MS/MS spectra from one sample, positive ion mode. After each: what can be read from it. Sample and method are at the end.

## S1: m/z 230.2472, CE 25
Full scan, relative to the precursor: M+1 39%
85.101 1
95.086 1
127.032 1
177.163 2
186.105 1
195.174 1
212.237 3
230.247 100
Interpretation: Precursor loses H2O to 212.237. Fragments with one fitting formula: 85.101 C6H13+. No formula scored well. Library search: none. Elutes at 74 s.

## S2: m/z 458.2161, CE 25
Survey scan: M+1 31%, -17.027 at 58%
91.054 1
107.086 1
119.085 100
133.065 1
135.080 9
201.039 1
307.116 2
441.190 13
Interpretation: Ion formula probably C25H32NO7+. Elutes at 74 s.
Fragment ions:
- m/z 119.085 C9H11+
- m/z 135.080 C9H11O+
- m/z 441.190 C25H29O7+ (NH3 lost)

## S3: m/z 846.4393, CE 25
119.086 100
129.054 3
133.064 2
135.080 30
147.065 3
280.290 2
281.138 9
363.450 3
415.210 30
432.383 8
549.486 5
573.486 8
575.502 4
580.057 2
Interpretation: C48H64NO12+; most likely C24H30O6 as [2M+NH4]+. No structure assigned. Another ion of the same compound would help confirm this. Elutes at 74 s.
Fragment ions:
- m/z 119.086 C9H11+
- m/z 135.080 C9H11O+
- m/z 432.383 C28H50NO2+

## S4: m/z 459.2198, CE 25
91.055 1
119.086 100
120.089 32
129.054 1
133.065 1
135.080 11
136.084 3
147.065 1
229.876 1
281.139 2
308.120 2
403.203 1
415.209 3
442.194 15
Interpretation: Ion formula probably C25H32NO7+. What was isolated is the M+1 isotope of that ion. The spectrum may be mixed. Elutes at 75 s.

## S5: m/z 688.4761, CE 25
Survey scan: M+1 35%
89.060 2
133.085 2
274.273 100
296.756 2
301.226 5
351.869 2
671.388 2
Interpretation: No formula scored well. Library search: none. Elutes at 77 s.

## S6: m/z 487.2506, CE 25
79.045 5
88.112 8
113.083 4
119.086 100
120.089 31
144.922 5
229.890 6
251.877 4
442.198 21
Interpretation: Fragments with one fitting formula: 119.086 C9H11+, 88.112 C5H14N+. No formula scored well. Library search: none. Elutes at 78 s.

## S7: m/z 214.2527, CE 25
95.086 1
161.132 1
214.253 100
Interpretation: The ion is C14H32N+. A better scan would help confirm this. Elutes at 79 s.

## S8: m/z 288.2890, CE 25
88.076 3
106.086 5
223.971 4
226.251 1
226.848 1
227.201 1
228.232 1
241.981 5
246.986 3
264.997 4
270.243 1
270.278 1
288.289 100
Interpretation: Fragments with one fitting formula: 106.086 C4H12NO2+, 88.076 C4H10NO+. No formula scored well. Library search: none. Elutes at 79 s.

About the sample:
Source: Mus musculus
MS platform: Thermo Q Exactive Plus Orbitrap
Method: positive mode, reversed phase C18
Genotype: wild type
Treatment: 24 h fasting, no NAC
Material: liver
Run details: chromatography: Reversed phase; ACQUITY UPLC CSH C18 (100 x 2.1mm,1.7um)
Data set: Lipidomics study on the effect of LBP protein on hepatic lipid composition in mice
